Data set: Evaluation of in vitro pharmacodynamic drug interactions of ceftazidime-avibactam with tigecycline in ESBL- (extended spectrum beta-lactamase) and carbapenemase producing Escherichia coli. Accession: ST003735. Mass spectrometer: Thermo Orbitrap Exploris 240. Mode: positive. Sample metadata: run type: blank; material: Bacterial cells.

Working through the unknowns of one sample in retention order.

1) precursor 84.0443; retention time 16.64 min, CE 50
46.9875  17; 56.0495  72 C3H6N+ loss of CO; 84.0442  100 precursor
-> Ion C4H6NO+, likely [M+H]+ of C4H5NO; structure open. A better scan would help confirm this. The spectrum may be mixed.

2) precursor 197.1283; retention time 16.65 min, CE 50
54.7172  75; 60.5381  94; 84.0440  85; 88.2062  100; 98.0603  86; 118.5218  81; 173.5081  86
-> Composition C10H17N2O2+; not identified further. A better scan would help confirm this. Some main peaks are unassigned, so the spectrum may be mixed.

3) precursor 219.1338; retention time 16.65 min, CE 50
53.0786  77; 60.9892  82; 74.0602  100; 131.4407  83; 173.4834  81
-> Composition C9H19N2O4+; not identified further. A better scan would help confirm this. Some main peaks are unassigned, so the spectrum may be mixed.

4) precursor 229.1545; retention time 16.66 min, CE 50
52.2308  4; 70.0650  100 C4H8N+; 79.1174  3; 86.0960  3; 124.9499  3
-> Ion formula probably C11H21N2O3+. Likely class: Carboxylic acids and derivatives.
Chance of each structure for C11H20N2O3 [M+H]+: Pro-ile, CCC(C)C(NC(=O)C1CCCN1)C(=O)O 10%; none of these 90%

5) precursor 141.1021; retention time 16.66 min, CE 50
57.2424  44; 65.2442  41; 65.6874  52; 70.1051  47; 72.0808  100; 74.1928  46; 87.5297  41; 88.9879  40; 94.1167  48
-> Composition C7H13N2O+; not identified further. Some main peaks are unassigned, so the spectrum may be mixed. The spectrum may be mixed.

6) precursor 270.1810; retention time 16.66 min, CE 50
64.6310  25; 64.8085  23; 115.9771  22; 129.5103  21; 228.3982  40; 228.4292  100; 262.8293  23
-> Ion formula probably C13H24N3O3+. A better scan would help confirm this. Some main peaks are unassigned, so the spectrum may be mixed.

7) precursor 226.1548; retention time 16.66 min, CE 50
70.0651  100 C4H8N+; 130.3230  59
-> Ion C11H20N3O2+, likely [M+H]+ of C11H19N3O2; structure open. Likely class: Carboxylic acids and derivatives. A better scan would help confirm this. The spectrum may be mixed.
Chance of each structure for C11H19N3O2 [M+H]+: NCCCCC1NC(=O)C2CCCN2C1=O 28%; none of these 72%

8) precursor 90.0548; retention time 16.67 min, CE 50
42.4778  5; 44.0494  100 C2H6N+ loss of CH2O2; 72.0809  12
-> [M+H]+ of C3H7NO2; best candidate, uncertain: Alanine, CC(N)C(=O)O.
Chance of each structure for C3H7NO2 [M+H]+: Alanine, CC(N)C(=O)O 51%; Sarcosine, CNCC(=O)O 13%; none of these 36%

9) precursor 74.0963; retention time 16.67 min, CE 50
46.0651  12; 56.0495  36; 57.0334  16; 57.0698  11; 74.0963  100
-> Ion C4H12N+, likely [M+H]+ of C4H11N; structure open.

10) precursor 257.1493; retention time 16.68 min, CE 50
70.0649  52 C4H8N+; 98.0606  52 C5H8NO+; 98.0967  100 C6H12N+; 109.1199  47
-> Ion formula probably C12H21N2O4+.

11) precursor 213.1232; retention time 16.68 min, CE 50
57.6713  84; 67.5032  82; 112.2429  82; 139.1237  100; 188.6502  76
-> Composition C10H17N2O3+; not identified further. A better scan would help confirm this. Some main peaks are unassigned, so the spectrum may be mixed.

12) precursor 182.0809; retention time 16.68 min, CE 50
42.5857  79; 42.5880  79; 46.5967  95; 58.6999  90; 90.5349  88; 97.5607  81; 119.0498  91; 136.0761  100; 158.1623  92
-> Ion C9H12NO3+, likely [M+H]+ of C9H11NO3; structure open. Some main peaks are unassigned, so the spectrum may be mixed. The spectrum may be mixed.

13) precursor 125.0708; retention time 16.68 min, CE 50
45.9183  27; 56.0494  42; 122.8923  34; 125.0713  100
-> Ion formula probably C6H9N2O+.

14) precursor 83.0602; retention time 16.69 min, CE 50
42.0338  12 C2H4N+ loss of C2H3N; 45.6623  7; 83.0603  100 precursor
-> Composition C4H7N2+; not identified further. A better scan would help confirm this.

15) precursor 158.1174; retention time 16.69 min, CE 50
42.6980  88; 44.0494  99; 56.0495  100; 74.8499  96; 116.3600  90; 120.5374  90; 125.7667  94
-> Composition C8H16NO2+; not identified further. A better scan would help confirm this. Some main peaks are unassigned, so the spectrum may be mixed. The spectrum may be mixed.

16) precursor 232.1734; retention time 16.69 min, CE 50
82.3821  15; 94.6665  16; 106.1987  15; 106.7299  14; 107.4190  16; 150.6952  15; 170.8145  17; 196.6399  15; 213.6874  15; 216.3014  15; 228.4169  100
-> Composition C11H23N2O3+; not identified further. What was isolated is the M+1 isotope of that ion.

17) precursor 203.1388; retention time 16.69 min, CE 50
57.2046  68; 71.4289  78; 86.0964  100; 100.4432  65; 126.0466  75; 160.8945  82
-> Ion formula probably C9H19N2O3+. Some main peaks are unassigned, so the spectrum may be mixed.

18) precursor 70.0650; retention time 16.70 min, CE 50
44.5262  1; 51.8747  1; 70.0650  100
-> Composition C4H8N+; not identified further. A better scan would help confirm this.

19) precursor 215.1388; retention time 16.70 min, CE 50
59.1206  5; 59.5685  5; 70.0650  100 C4H8N+; 72.8438  5; 76.1549  5; 78.8731  5; 165.2196  5; 187.1236  12
-> Ion formula probably C10H19N2O3+. Likely class: Carboxylic acids and derivatives.

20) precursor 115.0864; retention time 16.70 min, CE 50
50.5311  13; 59.9682  11; 70.0651  100 C4H8N+ loss of CH3NO; 77.1318  12; 79.3578  13; 79.7392  13; 81.6384  12
-> Ion C5H11N2O+, likely [M+H]+ of C5H10N2O; structure open. A better scan would help confirm this.
Chance of each structure for C5H10N2O [M+H]+: prolinamide, NC(=O)C1CCCN1 10%; 3-aminopiperidin-2-one, NC1CCCNC1=O 4%; none of these 86%

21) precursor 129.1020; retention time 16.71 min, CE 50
83.9192  22; 84.0445  51 C4H6NO+ loss of C2H7N; 84.0806  100 C5H10N+ loss of CH3NO; 129.1019  31 precursor
-> Ion C6H13N2O+, likely [M+H]+ of C6H12N2O; structure open. Likely class: Carboxylic acids and derivatives.
Chance of each structure for C6H12N2O [M+H]+: NC1CCCCNC1=O 25%; none of these 75%

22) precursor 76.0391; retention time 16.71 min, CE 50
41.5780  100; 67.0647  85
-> Ion formula probably C2H6NO2+. A better scan would help confirm this. Some main peaks are unassigned, so the spectrum may be mixed.

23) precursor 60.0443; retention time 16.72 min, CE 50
42.0337  3 C2H4N+ loss of H2O; 42.9583  2; 43.0178  36 C2H3O+ loss of NH3; 60.0443  100 precursor
-> Composition C2H6NO+; not identified further.
Chance of each structure for C2H5NO [M+H]+: N-Methylformamide, CNC=O 5%; Acetamide, CC(N)=O 4%; Aminoacetaldehyde, NCC=O 4%; none of these 87%

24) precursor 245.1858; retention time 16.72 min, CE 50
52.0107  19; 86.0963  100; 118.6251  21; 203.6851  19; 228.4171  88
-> Composition C12H25N2O3+; not identified further. A better scan would help confirm this. Some main peaks are unassigned, so the spectrum may be mixed.

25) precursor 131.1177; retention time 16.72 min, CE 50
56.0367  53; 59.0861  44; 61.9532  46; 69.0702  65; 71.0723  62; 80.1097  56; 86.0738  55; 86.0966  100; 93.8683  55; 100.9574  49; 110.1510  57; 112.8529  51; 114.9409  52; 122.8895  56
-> Ion formula probably C6H15N2O+.

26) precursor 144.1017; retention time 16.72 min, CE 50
41.8682  49; 45.7481  43; 98.0598  100 C5H8NO+ loss of C2H6O; 98.0967  88 C6H12N+ loss of CH2O2; 109.1355  47
-> Composition C7H14NO2+; not identified further. The spectrum may be mixed.

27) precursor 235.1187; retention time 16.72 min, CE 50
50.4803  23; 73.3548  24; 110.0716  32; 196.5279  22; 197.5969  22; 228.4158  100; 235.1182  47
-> Composition C11H15N4O2+; not identified further. A better scan would help confirm this. Some main peaks are unassigned, so the spectrum may be mixed.

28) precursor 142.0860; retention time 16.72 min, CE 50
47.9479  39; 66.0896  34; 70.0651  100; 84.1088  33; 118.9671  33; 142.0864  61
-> Ion C7H12NO2+, likely [M+H]+ of C7H11NO2; structure open.

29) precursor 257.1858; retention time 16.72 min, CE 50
70.0652  79 C4H8N+; 98.0599  74 C5H8NO+; 98.0966  100 C6H12N+; 230.7700  52; 237.8152  48
-> Composition C13H25N2O3+; not identified further. A better scan would help confirm this. The spectrum may be mixed.
